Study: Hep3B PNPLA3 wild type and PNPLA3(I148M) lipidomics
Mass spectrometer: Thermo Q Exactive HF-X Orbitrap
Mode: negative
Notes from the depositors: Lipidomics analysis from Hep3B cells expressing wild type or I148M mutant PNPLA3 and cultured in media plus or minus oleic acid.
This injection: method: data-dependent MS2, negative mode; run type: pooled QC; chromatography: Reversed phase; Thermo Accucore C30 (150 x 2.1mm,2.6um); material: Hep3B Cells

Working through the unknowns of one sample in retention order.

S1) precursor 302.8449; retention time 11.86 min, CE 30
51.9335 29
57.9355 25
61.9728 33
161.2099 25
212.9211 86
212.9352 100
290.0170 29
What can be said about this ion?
Likely inorganic or metal-containing ion. (p = 0.65) The spectrum may be mixed.

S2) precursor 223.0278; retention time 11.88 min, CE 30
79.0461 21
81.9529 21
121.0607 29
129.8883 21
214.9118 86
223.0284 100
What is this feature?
Likely inorganic or metal-containing ion. (p = 0.65)

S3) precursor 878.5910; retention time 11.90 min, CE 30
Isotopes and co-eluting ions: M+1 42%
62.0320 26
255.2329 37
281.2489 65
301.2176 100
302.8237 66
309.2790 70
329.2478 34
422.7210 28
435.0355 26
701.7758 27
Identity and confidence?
Peaks explained: 309.2790 C20H37O2-, 301.2176 C20H29O2-. C49H85NO10P-; most likely C48H84NO8P as [M+HCOO]-. No structure assigned. (p = 0.82)
